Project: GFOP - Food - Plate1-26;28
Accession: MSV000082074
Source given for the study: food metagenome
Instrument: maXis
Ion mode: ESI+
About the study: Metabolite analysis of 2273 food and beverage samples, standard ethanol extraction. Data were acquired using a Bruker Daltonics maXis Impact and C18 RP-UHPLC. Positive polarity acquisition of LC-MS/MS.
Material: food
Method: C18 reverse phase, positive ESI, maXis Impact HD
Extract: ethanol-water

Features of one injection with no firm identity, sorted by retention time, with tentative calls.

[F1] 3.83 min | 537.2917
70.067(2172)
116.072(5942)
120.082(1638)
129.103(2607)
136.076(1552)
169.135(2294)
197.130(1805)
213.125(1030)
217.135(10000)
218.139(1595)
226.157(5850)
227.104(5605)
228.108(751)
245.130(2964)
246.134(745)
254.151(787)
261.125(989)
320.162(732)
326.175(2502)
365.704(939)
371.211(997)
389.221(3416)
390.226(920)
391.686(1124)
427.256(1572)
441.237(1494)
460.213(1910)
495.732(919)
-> Small ions: 136.076 C8H10NO+. Possible markers: 136.076 (tyrosine immonium).

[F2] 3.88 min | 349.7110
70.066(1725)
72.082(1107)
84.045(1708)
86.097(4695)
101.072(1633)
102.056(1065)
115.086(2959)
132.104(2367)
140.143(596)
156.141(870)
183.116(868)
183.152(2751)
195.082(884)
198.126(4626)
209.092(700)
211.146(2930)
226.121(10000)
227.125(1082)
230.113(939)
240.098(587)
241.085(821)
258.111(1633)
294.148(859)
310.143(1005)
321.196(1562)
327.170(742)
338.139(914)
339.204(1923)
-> Small ions: 140.143 C9H18N+, 115.086 C5H11N2O+, 84.045 C4H6NO+. Possible markers: 84.045 (glutamate or glutamine fragment).

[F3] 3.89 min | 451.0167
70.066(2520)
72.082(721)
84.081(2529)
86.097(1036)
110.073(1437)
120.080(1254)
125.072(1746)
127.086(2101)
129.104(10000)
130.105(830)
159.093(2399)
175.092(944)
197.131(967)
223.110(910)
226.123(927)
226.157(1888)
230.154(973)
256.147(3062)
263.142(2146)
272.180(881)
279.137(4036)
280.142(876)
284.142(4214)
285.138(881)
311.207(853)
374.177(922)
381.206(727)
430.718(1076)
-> Small ions: 120.080 C8H10N+, 84.081 C5H10N+. Possible markers: 84.081 (lysine or pipecolate immonium).

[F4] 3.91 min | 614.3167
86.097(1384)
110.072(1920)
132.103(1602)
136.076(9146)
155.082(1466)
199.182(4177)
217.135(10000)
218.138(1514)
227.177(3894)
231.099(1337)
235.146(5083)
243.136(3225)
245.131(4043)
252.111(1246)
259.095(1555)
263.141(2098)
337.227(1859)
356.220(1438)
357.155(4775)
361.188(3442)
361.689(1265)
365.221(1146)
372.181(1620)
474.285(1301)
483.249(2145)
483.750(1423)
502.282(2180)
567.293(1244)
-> Ion C29H45N5NaO8+, likely [M+Na]+ of C29H45N5O8; structure open. Another ion of the same compound would help confirm this. Estimated probability 0.73.
Assigned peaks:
- 86.097 = C5H12N+
- 110.072 = C5H8N3+
- 136.076 = C8H10NO+
- 231.099 = C12H16NaO3+
- 243.136 = C14H20NaO2+
- 252.111 = C13H15N3NaO+
- 337.227 = C22H29N2O+
- 356.220 = C20H31NNaO3+
- 365.221 = C23H29N2O2+
- 372.181 = C21H26NO5+
- 483.249 = C27H35N2O6+

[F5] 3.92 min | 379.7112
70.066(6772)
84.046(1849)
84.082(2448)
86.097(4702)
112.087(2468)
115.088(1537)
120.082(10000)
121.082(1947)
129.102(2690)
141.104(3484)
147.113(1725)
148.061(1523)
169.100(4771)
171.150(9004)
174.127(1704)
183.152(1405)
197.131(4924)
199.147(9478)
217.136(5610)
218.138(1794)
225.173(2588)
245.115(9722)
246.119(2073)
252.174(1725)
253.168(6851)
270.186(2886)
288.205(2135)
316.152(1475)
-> Small ions: 148.061 C6H6N5+, 147.113 C6H15N2O2+, 129.102 C6H13N2O+, 112.087 C5H10N3+, 86.097 C5H12N+. Possible markers: 86.097 (leucine or isoleucine immonium).

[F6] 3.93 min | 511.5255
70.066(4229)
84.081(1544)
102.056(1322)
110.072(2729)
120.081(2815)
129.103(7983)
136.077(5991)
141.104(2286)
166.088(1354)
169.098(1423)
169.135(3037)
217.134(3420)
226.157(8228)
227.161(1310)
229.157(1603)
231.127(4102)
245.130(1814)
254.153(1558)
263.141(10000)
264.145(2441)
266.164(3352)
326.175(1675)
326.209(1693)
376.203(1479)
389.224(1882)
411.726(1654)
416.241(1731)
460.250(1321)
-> Small ions: 120.081 C8H10N+, 84.081 C5H10N+. Possible markers: 120.081 (phenylalanine immonium), 84.081 (lysine or pipecolate immonium).

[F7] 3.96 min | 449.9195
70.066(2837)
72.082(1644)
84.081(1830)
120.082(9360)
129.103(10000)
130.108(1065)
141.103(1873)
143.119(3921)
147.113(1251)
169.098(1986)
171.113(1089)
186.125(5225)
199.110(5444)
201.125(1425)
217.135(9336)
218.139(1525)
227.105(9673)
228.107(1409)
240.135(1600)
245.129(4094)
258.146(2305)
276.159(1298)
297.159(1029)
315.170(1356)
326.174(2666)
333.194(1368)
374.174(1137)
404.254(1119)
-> Small ions: 171.113 C8H15N2O2+, 147.113 C6H15N2O2+.

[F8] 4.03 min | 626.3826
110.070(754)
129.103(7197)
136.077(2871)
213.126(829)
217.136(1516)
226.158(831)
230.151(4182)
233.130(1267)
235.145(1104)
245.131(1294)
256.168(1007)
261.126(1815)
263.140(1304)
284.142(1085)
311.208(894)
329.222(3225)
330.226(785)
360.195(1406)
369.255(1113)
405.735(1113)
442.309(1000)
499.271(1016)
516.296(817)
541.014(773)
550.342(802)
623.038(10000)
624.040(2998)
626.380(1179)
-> Small ions: 129.103 C6H13N2O+.

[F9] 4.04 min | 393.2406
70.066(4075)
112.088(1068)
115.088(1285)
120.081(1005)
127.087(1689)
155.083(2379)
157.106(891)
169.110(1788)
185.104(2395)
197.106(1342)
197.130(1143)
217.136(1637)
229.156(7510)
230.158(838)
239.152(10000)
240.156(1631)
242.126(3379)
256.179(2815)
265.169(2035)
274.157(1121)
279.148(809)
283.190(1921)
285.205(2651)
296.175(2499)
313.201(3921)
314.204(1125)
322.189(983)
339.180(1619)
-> Small ions: 127.087 C6H11N2O+, 120.081 C8H10N+.

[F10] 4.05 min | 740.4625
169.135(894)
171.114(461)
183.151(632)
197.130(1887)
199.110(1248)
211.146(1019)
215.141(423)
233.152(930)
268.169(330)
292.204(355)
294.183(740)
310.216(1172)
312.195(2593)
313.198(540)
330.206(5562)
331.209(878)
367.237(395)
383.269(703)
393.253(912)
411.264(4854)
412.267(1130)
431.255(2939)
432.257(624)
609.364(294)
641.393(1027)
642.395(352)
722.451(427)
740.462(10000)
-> Tentative composition C32H70NO17+. This scan alone may not settle the call.

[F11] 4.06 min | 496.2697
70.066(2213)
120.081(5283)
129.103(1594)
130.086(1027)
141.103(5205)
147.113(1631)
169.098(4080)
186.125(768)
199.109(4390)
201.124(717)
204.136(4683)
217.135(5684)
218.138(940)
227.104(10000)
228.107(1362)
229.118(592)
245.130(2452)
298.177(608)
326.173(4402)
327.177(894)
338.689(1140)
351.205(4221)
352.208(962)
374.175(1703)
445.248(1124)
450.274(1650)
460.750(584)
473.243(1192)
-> Small ions: 147.113 C6H15N2O2+, 130.086 C6H12NO2+, 129.103 C6H13N2O+, 120.081 C8H10N+. Possible markers: 120.081 (phenylalanine immonium).

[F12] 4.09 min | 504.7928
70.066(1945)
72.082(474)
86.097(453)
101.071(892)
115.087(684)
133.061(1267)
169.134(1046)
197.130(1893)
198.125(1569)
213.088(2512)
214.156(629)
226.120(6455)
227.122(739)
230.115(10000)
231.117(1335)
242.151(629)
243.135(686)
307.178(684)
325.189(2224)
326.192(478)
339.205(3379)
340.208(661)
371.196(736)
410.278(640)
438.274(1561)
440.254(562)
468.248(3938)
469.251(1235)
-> Small ions: 115.087 C5H11N2O+, 101.071 C4H9N2O+.

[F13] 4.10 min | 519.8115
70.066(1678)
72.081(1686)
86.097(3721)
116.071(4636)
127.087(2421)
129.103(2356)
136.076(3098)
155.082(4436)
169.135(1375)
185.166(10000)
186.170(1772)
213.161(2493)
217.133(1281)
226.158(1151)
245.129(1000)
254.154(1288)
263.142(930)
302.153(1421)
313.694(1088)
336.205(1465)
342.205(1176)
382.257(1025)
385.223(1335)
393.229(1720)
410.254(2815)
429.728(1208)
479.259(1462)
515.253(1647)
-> Small ions: 155.082 C7H11N2O2+, 136.076 C8H10NO+, 129.103 C6H13N2O+, 116.071 C5H10NO2+, 86.097 C5H12N+, 72.081 C4H10N+, 70.066 C4H8N+. Possible markers: 136.076 (tyrosine immonium), 86.097 (leucine or isoleucine immonium), 70.066 (proline immonium).

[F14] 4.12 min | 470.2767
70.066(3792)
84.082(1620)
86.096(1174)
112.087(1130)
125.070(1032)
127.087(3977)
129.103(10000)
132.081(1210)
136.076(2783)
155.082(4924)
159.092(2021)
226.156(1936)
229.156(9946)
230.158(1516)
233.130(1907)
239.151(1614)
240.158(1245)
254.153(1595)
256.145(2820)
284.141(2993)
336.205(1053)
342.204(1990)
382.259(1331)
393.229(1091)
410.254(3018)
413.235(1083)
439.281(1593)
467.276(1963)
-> Neutral losses: C2H4O2 to 410.254. Small ions: 159.092 C10H11N2+, 136.076 C8H10NO+, 132.081 C9H10N+, 129.103 C6H13N2O+, 127.087 C6H11N2O+, 86.096 C5H12N+. Possible markers: 159.092 (tryptophan immonium), 136.076 (tyrosine immonium).

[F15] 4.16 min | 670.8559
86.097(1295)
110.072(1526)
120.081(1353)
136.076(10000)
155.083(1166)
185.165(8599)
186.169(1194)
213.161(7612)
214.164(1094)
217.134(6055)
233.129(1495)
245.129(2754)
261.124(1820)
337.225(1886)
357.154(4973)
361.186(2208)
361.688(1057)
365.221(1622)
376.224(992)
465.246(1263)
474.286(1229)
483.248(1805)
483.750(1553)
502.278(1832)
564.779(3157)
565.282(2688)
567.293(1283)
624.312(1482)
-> Small ions: 136.076 C8H10NO+, 120.081 C8H10N+, 86.097 C5H12N+. Possible markers: 136.076 (tyrosine immonium).
